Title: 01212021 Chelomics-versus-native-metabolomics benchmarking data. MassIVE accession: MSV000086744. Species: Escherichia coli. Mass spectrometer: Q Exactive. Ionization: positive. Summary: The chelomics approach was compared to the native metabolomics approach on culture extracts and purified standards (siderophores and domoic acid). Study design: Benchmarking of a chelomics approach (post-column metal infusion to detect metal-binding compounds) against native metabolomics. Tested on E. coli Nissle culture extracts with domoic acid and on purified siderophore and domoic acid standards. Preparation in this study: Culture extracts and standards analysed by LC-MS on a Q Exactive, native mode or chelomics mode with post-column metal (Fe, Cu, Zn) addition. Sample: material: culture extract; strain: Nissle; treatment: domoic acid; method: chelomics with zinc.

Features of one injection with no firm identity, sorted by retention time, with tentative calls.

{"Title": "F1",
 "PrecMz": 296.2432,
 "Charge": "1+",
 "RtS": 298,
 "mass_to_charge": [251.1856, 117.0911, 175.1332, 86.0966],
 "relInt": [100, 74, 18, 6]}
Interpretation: Tentatively CCOCC(C)OCC(C)OCC(C)OCC(C)O (C14H30O5, [M+NH4]+). Class: Organooxygen compounds. Confidence 0.62.
Fragment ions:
m/z 117.0911 C6H13O2+
m/z 251.1856 C12H27O5+
Structure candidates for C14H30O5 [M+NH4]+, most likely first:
CCOCC(C)OCC(C)OCC(C)OCC(C)O, p=0.62
2-[2-[2-(2-ethoxypropoxy)propoxy]propoxy]propan-1-ol, CCOC(C)COC(C)COC(C)COC(C)CO, p=0.06
something else, p=0.32

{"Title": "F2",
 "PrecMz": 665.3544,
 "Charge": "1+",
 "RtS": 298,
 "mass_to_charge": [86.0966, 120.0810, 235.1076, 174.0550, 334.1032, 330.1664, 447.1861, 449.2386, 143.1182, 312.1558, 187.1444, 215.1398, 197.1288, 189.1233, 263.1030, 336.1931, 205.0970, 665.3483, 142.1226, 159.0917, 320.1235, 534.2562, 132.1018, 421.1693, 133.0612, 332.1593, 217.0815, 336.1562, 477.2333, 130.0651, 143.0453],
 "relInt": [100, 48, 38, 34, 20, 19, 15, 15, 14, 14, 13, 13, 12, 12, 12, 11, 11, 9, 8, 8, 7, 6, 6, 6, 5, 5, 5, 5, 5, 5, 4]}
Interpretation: Small ions: 159.0917 C10H11N2+, 143.1182 C7H15N2O+, 142.1226 C8H16NO+, 132.1018 C6H14NO2+, 120.0810 C8H10N+, 86.0966 C5H12N+. Formula: undetermined. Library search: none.

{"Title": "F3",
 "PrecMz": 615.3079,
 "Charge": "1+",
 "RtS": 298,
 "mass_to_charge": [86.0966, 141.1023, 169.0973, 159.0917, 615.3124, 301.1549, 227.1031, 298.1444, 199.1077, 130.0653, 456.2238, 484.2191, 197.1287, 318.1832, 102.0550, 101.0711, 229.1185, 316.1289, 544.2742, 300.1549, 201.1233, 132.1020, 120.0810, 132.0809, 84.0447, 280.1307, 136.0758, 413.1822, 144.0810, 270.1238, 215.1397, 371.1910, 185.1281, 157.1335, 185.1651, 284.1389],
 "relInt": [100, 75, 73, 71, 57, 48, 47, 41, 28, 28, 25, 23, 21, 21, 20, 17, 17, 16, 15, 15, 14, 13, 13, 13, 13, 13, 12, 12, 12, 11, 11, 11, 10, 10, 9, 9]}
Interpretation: Small ions: 169.0973 C8H13N2O2+, 159.0917 C10H11N2+, 157.1335 C8H17N2O+, 144.0810 C10H10N+, 141.1023 C7H13N2O+, 136.0758 C8H10NO+, 132.1020 C6H14NO2+, 132.0809 C9H10N+, 130.0653 C9H8N+, 120.0810 C8H10N+, 102.0550 C4H8NO2+, 101.0711 C4H9N2O+, 86.0966 C5H12N+, 84.0447 C4H6NO+. Formula: undetermined. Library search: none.

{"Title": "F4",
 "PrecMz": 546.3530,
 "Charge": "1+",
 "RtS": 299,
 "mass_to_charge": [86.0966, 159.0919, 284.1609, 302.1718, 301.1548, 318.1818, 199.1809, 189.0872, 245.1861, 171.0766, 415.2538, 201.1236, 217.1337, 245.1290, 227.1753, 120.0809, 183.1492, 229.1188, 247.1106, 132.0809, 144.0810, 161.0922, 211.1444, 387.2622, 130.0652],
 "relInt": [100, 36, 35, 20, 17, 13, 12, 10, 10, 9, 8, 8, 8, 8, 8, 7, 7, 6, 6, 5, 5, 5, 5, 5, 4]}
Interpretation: Small ions: 171.0766 C7H11N2O3+, 159.0919 C10H11N2+, 144.0810 C10H10N+, 132.0809 C9H10N+, 120.0809 C8H10N+, 86.0966 C5H12N+. Formula: undetermined. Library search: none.

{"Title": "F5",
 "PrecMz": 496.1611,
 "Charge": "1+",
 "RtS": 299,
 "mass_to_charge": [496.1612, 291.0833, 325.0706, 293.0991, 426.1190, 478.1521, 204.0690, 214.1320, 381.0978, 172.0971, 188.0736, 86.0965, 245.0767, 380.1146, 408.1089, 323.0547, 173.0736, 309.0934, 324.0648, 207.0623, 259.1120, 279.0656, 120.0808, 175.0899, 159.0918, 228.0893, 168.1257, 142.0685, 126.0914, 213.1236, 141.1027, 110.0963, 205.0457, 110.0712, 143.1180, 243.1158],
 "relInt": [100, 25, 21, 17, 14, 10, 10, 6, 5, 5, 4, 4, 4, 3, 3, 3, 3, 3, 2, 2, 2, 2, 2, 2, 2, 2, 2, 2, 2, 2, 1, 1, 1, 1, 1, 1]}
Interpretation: Small ions: 172.0971 C8H14NO3+, 159.0918 C10H11N2+, 143.1180 C7H15N2O+, 141.1027 C7H13N2O+, 126.0914 C7H12NO+, 120.0808 C8H10N+, 110.0963 C7H12N+, 110.0712 C5H8N3+, 86.0965 C5H12N+. Formula candidates: C19H26N7O7S+ (100% of fragment height). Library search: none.

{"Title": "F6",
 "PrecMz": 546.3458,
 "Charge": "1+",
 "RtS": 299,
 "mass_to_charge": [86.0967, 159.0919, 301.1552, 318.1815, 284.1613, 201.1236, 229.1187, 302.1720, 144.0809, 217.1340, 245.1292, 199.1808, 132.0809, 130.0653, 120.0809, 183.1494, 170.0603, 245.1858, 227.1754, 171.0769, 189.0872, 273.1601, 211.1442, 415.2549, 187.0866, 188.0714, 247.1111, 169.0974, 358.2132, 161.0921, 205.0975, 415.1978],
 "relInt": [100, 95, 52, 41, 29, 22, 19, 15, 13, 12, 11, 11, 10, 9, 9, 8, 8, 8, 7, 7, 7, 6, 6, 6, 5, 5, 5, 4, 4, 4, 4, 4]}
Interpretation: Small ions: 171.0769 C7H11N2O3+, 159.0919 C10H11N2+, 144.0809 C10H10N+, 132.0809 C9H10N+, 130.0653 C9H8N+, 120.0809 C8H10N+, 86.0967 C5H12N+. Formula: undetermined. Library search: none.

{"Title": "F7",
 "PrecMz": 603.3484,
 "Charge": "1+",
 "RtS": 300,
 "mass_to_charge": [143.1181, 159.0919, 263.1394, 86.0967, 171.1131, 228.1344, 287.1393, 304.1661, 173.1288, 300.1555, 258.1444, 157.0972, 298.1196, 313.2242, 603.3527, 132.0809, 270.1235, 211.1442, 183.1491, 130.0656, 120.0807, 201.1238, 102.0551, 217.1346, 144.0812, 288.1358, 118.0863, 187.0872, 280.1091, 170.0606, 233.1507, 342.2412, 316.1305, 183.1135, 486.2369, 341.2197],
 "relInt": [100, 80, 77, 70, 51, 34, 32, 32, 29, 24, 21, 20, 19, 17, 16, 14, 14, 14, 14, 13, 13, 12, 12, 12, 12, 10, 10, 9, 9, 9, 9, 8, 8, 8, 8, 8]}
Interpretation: Small ions: 173.1288 C8H17N2O2+, 171.1131 C8H15N2O2+, 159.0919 C10H11N2+, 157.0972 C7H13N2O2+, 144.0812 C10H10N+, 143.1181 C7H15N2O+, 132.0809 C9H10N+, 130.0656 C9H8N+, 120.0807 C8H10N+, 118.0863 C5H12NO2+, 102.0551 C4H8NO2+, 86.0967 C5H12N+. Formula: undetermined. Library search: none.

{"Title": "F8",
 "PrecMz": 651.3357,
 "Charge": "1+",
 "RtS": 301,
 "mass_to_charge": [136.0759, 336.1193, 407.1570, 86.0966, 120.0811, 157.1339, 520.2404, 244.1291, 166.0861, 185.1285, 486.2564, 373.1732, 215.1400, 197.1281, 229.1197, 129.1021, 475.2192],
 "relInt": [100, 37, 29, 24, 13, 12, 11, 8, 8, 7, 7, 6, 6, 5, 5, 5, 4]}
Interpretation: Best ion formula, uncertain: C30H47N6O10+. Confidence 0.51.
Fragment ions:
m/z 86.0966 C5H12N+
m/z 120.0811 C8H10N+
m/z 129.1021 C6H13N2O+
m/z 136.0759 C8H10NO+
m/z 157.1339 C8H17N2O+
m/z 166.0861 C9H12NO2+
m/z 185.1285 C9H17N2O2+
m/z 197.1281 C10H17N2O2+
m/z 215.1400 C10H19N2O3+
m/z 229.1197 C11H13N6+
m/z 244.1291 C10H18N3O4+
m/z 336.1193 C15H18N3O6+
m/z 373.1732 C15H25N4O7+
m/z 407.1570 C18H23N4O7+
m/z 475.2192 C23H31N4O7+
m/z 486.2564 C21H36N5O8+
m/z 520.2404 C24H34N5O8+

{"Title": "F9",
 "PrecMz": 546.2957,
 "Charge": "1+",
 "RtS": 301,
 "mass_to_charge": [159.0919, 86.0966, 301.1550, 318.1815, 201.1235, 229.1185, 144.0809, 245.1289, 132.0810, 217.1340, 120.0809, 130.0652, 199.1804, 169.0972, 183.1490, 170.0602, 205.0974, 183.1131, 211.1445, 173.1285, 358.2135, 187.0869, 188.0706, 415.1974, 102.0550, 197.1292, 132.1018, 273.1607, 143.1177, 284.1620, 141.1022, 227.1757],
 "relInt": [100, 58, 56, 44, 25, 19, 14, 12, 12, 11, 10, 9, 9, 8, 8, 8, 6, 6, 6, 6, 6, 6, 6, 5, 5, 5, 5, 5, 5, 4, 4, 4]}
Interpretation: Small ions: 173.1285 C8H17N2O2+, 169.0972 C8H13N2O2+, 159.0919 C10H11N2+, 144.0809 C10H10N+, 132.0810 C9H10N+, 130.0652 C9H8N+, 120.0809 C8H10N+, 102.0550 C4H8NO2+, 86.0966 C5H12N+. Formula: undetermined. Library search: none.

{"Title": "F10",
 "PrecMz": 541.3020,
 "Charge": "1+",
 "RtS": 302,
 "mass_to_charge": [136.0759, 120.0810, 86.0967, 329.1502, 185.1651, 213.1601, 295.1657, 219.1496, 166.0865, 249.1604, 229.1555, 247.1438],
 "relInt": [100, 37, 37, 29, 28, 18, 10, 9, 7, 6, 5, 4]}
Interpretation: Small ions: 136.0759 C8H10NO+, 120.0810 C8H10N+, 86.0967 C5H12N+. Formula: undetermined. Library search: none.

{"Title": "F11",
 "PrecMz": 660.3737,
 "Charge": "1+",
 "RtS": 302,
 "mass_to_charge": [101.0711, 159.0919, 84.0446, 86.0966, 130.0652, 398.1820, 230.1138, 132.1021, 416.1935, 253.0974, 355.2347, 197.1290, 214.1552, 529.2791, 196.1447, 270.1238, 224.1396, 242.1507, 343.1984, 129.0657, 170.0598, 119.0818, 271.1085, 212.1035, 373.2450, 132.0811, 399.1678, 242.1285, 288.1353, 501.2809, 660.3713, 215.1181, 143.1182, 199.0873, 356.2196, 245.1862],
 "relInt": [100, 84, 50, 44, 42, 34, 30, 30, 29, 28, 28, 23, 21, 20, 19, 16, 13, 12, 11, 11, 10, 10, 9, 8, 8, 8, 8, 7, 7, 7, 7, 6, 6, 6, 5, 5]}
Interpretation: Ion C32H50N7O8+, likely [M+H]+ of C32H49N7O8; structure open. Confidence 0.82.
Fragment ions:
m/z 84.0446 C4H6NO+
m/z 86.0966 C5H12N+
m/z 101.0711 C4H9N2O+
m/z 119.0818 C4H11N2O2+
m/z 129.0657 C5H9N2O2+
m/z 130.0652 C9H8N+
m/z 132.0811 C9H10N+
m/z 132.1021 C6H14NO2+
m/z 143.1182 C7H15N2O+
m/z 159.0919 C10H11N2+
m/z 170.0598 C11H8NO+
m/z 196.1447 C10H18N3O+
m/z 197.1290 C10H17N2O2+
m/z 199.0873 C12H11N2O+
m/z 212.1035 C9H14N3O3+
m/z 214.1552 C10H20N3O2+
m/z 215.1181 C13H15N2O+
m/z 224.1396 C11H18N3O2+
m/z 230.1138 C9H16N3O4+
m/z 242.1285 C14H16N3O+
m/z 242.1507 C11H20N3O3+
m/z 245.1862 C12H25N2O3+
m/z 253.0974 C15H13N2O2+
m/z 270.1238 C15H16N3O2+
m/z 271.1085 C15H15N2O3+
m/z 288.1353 C15H18N3O3+
m/z 343.1984 C15H27N4O5+
m/z 355.2347 C17H31N4O4+
m/z 373.2450 C17H33N4O5+
m/z 399.1678 C20H23N4O5+
m/z 416.1935 C20H26N5O5+
m/z 501.2809 C25H37N6O5+
m/z 660.3713 precursor

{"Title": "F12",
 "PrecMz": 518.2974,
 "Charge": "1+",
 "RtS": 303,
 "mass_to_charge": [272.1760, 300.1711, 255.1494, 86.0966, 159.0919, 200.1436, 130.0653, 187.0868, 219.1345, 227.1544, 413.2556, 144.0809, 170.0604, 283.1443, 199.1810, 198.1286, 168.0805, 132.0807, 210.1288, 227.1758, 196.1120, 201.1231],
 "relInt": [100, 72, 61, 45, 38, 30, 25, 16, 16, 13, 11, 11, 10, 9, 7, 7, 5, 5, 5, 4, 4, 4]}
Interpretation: Ion C26H40N5O6+, likely [M+H]+ of C26H39N5O6; structure open. Class: Polypeptides. Confidence 0.90.
Fragment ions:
m/z 86.0966 C5H12N+
m/z 130.0653 C9H8N+
m/z 132.0807 C9H10N+
m/z 144.0809 C10H10N+
m/z 159.0919 C10H11N2+
m/z 168.0805 C12H10N+
m/z 170.0604 C11H8NO+
m/z 187.0868 C11H11N2O+
m/z 196.1120 C14H14N+
m/z 198.1286 C14H16N+
m/z 199.1810 C11H23N2O+
m/z 200.1436 C14H18N+
m/z 201.1231 C9H17N2O3+
m/z 210.1288 C15H16N+
m/z 219.1345 C9H19N2O4+
m/z 227.1544 C15H19N2+
m/z 227.1758 C12H23N2O2+
m/z 255.1494 C16H19N2O+
m/z 272.1760 C16H22N3O+
m/z 283.1443 C17H19N2O2+
m/z 300.1711 C17H22N3O2+
m/z 413.2556 C23H33N4O3+

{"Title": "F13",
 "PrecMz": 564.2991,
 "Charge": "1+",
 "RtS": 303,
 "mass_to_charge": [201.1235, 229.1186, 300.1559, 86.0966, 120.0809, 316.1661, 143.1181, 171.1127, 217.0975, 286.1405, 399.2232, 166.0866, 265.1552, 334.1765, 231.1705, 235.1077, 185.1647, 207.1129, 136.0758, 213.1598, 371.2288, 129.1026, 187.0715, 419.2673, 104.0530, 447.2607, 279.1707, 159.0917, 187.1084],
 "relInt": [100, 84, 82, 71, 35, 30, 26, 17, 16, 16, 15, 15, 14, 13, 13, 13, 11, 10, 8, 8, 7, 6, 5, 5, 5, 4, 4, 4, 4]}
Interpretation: Small ions: 143.1181 C7H15N2O+, 136.0758 C8H10NO+, 129.1026 C6H13N2O+, 120.0809 C8H10N+, 86.0966 C5H12N+. Formula: undetermined. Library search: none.

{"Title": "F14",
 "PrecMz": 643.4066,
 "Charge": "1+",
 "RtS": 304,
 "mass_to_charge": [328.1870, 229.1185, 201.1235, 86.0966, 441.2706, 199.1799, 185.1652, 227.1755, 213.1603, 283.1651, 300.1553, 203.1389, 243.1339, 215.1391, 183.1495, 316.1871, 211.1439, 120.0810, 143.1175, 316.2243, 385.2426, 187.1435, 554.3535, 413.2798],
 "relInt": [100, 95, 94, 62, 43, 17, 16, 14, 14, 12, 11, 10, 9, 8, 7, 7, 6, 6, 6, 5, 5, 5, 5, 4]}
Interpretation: Small ions: 120.0810 C8H10N+, 86.0966 C5H12N+. Formula candidates: C35H55N4O7+ (95% of fragment height). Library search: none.

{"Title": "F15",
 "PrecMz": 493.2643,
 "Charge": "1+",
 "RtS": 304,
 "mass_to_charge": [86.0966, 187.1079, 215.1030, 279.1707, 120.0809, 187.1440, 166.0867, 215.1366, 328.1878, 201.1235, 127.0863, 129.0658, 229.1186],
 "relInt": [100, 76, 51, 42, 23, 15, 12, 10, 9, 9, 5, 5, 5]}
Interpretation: Ion C24H37N4O7+, likely [M+H]+ of C24H36N4O7; structure open. Class: Polypeptides. A better scan would help confirm this. Confidence 0.87.
Fragment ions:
m/z 86.0966 C5H12N+
m/z 120.0809 C8H10N+
m/z 127.0863 C6H11N2O+
m/z 129.0658 C5H9N2O2+
m/z 166.0867 C9H12NO2+
m/z 187.1079 C8H15N2O3+
m/z 187.1440 C9H19N2O2+
m/z 201.1235 C9H17N2O3+
m/z 215.1030 C9H15N2O4+
m/z 229.1186 C10H17N2O4+
m/z 279.1707 C15H23N2O3+
m/z 328.1878 C15H26N3O5+

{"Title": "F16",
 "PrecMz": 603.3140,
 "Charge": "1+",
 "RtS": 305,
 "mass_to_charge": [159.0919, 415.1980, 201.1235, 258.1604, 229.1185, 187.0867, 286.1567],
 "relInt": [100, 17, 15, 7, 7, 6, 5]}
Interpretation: Best ion formula, uncertain: C29H43N6O8+. Confidence 0.58.
Fragment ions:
m/z 159.0919 C10H11N2+
m/z 187.0867 C11H11N2O+
m/z 201.1235 C9H17N2O3+
m/z 229.1185 C10H17N2O4+
m/z 258.1604 C15H20N3O+
m/z 415.1980 C21H27N4O5+
